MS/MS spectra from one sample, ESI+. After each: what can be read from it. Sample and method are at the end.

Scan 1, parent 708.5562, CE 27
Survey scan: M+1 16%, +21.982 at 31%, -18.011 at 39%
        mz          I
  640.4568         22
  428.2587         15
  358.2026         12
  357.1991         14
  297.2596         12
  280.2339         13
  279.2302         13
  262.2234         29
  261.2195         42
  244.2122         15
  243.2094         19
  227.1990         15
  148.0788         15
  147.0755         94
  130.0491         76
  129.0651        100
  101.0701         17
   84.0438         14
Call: Low-mass fragments fit 130.0491 C5H8NO3+, 101.0701 C4H9N2O+, 84.0438 C4H6NO+. It comes off at 9.0 min.

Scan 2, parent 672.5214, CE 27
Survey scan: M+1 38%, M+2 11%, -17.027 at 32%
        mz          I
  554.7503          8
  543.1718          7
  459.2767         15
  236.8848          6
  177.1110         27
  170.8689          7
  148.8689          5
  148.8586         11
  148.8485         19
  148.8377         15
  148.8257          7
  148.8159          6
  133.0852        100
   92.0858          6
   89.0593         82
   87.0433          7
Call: Low-mass fragments fit 89.0593 C4H9O2+, 87.0433 C4H7O2+. Often a marker: 89.0593 (polyethylene glycol unit); isomers are possible. It comes off at 6.8 min.

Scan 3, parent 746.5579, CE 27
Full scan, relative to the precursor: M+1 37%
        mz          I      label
  516.3339          8 C23H50NO11+
  433.3997          7
  321.1539          7 C14H25O8+
  221.1367          9 C10H21O5+
  220.2105          7
  177.1110         34 C8H17O4+
  162.8271          7
  133.0851        100 C6H13O3+
  109.9703          8
   89.0592         76  C4H9O2+
   87.0434         10  C4H7O2+
Call: C37H80NO13+; most likely C37H76O13 as [M+NH4]+. No structure assigned. Likely class: Organooxygen compounds. It comes off at 5.4 min.
Structure candidates for C37H76O13 [M+NH4]+, most likely first: CCCCCCCCCCCCCOCCOCCOCCOCCOCCOCCOCCOCCOCCOCCOCCOCCO (46%) | CC(C)CCCCCCCCCCOCCOCCOCCOCCOCCOCCOCCOCCOCCOCCOCCOCCO (4%) | not listed (50%)

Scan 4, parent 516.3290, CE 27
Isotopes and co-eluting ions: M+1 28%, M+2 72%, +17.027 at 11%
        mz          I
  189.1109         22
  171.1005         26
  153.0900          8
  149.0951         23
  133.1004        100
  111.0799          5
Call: Low-mass fragments fit 133.1004 C10H13+. Ranked ion formulas (unconfirmed): C30H46NO6+ 0.15. It comes off at 3.7 min.

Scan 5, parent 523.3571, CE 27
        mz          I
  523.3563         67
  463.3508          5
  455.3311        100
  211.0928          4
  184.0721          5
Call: Tentative composition C26H53NO7P+. The selected precursor is its M+1 isotope peak. The spectrum may be mixed. It comes off at 6.9 min.

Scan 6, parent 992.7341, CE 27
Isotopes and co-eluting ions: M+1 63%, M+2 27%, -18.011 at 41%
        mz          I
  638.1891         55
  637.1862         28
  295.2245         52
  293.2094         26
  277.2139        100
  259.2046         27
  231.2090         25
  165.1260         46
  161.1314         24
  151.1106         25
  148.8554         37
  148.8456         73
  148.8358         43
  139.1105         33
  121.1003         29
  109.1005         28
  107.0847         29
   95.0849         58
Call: Low-mass fragments fit 161.1314 C12H17+, 121.1003 C9H13+, 109.1005 C8H13+, 95.0849 C7H11+. It comes off at 8.4 min.

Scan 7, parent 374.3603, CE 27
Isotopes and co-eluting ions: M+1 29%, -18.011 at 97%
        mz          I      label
  374.3603        100 C22H48NO3+ precursor
  356.3500          3 C22H46NO2+ (loss of H2O)
  355.9645          1
  326.3396         22 C21H44NO+ (loss of CH4O2)
  250.9351          1
  248.9985          1
  211.1661          1
  191.2404          1
  122.0805          5 C4H12NO3+
  118.0853          1 C5H12NO2+
   95.1082          1
   90.8988          1
   89.9361          1
   88.0751          2 C4H10NO+
Call: [M+H]+ of C22H47NO3; a weak lead is N,N-bis(2-hydroxyethyl)octadecan-1-amine oxide, CCCCCCCCCCCCCCCCCC[N+]([O-])(CCO)CCO or something close to it. Likely class: Organonitrogen compounds. It comes off at 5.3 min.
Structure candidates for C22H47NO3 [M+H]+, most likely first: N,N-bis(2-hydroxyethyl)octadecan-1-amine oxide, CCCCCCCCCCCCCCCCCC[N+]([O-])(CCO)CCO (63%) | not listed (37%)

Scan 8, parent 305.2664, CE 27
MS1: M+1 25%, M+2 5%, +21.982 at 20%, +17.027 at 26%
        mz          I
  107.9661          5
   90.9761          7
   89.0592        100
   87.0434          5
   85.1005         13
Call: Low-mass fragments fit 89.0592 C4H9O2+, 85.1005 C6H13+. Often a marker: 89.0592 (polyethylene glycol unit); isomers are possible. Ranked ion formulas (unconfirmed): C17H37O4+ 0.21. It comes off at 4.5 min.

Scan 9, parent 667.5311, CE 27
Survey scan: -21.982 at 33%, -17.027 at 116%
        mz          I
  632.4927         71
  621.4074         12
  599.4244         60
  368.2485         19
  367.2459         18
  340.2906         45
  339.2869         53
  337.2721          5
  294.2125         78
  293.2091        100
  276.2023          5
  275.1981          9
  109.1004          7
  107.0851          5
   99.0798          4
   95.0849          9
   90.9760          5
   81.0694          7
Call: Tentative composition C39H72NO7+. It comes off at 9.3 min.

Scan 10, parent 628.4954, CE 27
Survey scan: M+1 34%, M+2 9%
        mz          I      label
  545.5536          6
  538.9317          5
  507.5327          6
  415.2505         26 C18H39O10+
  288.9200         22
  279.2301          6 C18H31O2+
  221.1354          6 C10H21O5+
  220.9325          6
  177.1109         30 C8H17O4+
  148.8685          6
  148.8582          9
  148.8473         12
  148.8383          8
  148.8266          6
  148.8169          5
  133.0850        100 C6H13O3+
  103.0382          7  C4H7O3+
   89.0592         76  C4H9O2+
Call: [M+NH4]+ of C32H66O10; a weak lead is CCCCCCCCCCCCCCOCCOCCOCCOCCOCCOCCOCCOCCOCCO or something close to it. It comes off at 5.4 min.
Structure candidates for C32H66O10 [M+NH4]+, most likely first: CCCCCCCCCCCCCCOCCOCCOCCOCCOCCOCCOCCOCCOCCO (61%) | not listed (39%)

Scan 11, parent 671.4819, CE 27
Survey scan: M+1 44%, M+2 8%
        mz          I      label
  671.4808        100 C39H68NaO7+ precursor
  630.1755          1
  588.8884          1
  539.2517          1
  413.2395          1
  407.3804          1 C25H52NaO2+
  402.1016          1
  375.4225          1
  375.2479          8
  373.2328          1
  344.0218          1
  335.2166          1 C18H32NaO4+
  319.2222          7 C18H32NaO3+
  317.2062          1 C18H30NaO3+
  287.2303          1
  236.9398          1
  166.0418          1
   95.0849          1   C7H11+
Call: Tentative composition C39H68NaO7+. It comes off at 7.7 min.

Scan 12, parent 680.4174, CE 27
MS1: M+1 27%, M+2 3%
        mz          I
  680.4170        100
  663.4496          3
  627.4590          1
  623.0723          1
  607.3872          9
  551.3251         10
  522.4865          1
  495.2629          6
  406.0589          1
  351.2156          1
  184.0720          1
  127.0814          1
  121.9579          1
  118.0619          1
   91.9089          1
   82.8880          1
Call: Ranked ion formulas (unconfirmed): C40H58NO8+ 0.11. It comes off at 5.1 min.

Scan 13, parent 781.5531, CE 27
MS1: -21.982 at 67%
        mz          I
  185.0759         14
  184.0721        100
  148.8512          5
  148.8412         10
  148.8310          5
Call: Probably PC 36:5, C44H78NO8P, as [M+H]+. The selected precursor is its M+1 isotope peak. It comes off at 8.1 min.

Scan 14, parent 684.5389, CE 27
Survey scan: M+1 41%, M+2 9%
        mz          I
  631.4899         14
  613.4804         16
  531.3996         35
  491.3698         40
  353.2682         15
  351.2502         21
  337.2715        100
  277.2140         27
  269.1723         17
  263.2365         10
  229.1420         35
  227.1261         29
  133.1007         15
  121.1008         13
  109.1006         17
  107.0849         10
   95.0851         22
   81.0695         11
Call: Low-mass fragments fit 133.1007 C10H13+, 121.1008 C9H13+, 109.1006 C8H13+, 107.0849 C8H11+, 95.0851 C7H11+, 81.0695 C6H9+. It comes off at 6.9 min.

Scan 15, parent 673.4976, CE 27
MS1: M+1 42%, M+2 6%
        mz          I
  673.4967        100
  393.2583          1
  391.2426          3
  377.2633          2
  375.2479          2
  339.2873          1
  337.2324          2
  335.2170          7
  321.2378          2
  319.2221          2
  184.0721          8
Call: Ranked ion formulas (unconfirmed): C39H70NaO7+ 0.18. It comes off at 9.1 min.

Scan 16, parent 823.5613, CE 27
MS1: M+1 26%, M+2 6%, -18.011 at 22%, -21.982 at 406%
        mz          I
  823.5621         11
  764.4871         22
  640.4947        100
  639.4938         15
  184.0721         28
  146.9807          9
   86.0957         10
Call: A weak lead: PC 36:3;O, C44H82NO9P, [M+Na]+. The selected precursor is its M+1 isotope peak. It comes off at 8.5 min.

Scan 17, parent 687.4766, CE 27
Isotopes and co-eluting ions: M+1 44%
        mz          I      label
  687.4759        100 C39H68NaO8+ precursor
  408.1539          1
  391.2436          6
  389.2279          1
  375.2477          5
  335.2168         10 C18H32NaO4+
  333.2006          1 C18H30NaO4+
  325.6891          1
  319.2222          5
  139.9476          1
   77.0367          1
Call: Tentative composition C39H68NaO8+. It comes off at 6.3 min.

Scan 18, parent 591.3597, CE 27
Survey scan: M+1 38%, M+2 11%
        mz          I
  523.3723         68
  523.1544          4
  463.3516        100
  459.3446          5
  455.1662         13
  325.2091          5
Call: Ranked ion formulas (unconfirmed): C37H52O4P+ 0.11. It comes off at 5.9 min.

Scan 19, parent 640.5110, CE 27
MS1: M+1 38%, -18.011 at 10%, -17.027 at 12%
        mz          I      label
  605.4737         31 C37H65O6+ (loss of H2O + NH3)
  367.2454         19 C21H35O5+
  313.2715         52 C19H37O3+
  293.2090        100 C18H29O3+
  275.1986          8 C18H27O2+
Call: C37H70NO7+; most likely C37H66O7 as [M+NH4]+. No structure assigned. Likely class: Glycerolipids. It comes off at 9.2 min.

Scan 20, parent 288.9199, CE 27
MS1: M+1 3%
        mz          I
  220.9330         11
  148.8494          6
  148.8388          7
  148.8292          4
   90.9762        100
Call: Reads as inorganic or metal-containing ion. This scan alone may not settle the call. It comes off at 7.6 min.

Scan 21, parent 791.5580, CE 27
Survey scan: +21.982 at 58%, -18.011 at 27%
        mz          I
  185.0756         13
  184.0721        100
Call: A weak lead: PC 34:2;O2, C42H80NO10P, [M+H]+. The selected precursor is its M+1 isotope peak. It comes off at 7.6 min.

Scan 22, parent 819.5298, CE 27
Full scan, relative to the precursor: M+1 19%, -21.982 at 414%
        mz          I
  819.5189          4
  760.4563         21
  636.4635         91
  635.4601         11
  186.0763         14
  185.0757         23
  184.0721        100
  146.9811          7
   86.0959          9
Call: Tentative composition C44H78NNaO9P+. The selected precursor is its M+1 isotope peak. It comes off at 7.3 min.

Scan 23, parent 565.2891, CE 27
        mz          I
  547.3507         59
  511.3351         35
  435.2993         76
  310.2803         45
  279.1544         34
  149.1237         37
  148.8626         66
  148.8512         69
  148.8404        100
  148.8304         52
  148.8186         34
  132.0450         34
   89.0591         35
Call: Tentative composition C32H46KO6+. This ion alone may not settle the call. The spectrum may be mixed. It comes off at 6.8 min.

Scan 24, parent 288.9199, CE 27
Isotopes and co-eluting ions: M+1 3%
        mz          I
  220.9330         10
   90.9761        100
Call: Reads as inorganic or metal-containing ion. This scan alone may not settle the call. It comes off at 8.3 min.

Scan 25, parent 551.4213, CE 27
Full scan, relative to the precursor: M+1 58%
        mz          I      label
  295.2252         64 C18H31O3+
  277.2140        100 C18H29O2+
  201.1628         29  C15H21+
  175.1469         60  C13H19+
  173.1314         28  C13H17+
  159.1156         51  C12H15+
  147.1157         41  C11H15+
  145.1002         54  C11H13+
  135.1156         40  C10H15+
  133.1000         39  C10H13+
  123.1163         36   C9H15+
  121.1003         53   C9H13+
  119.0846         71   C9H11+
  109.1004         73   C8H13+
  107.0847         27   C8H11+
   95.0851         83   C7H11+
   93.0692         39    C7H9+
   81.0695         27    C6H9+
Call: Tentative composition C35H55N2O3+. It comes off at 8.4 min.

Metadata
Source: Helicoverpa armigera
Mass spectrometer: Thermo Fusion Tribrid Orbitrap
Material: whole larvae
Medium: artificial diet
Treatment: artificial diet (control)
Method: positive mode
Time: early response (0.5-6 h)
This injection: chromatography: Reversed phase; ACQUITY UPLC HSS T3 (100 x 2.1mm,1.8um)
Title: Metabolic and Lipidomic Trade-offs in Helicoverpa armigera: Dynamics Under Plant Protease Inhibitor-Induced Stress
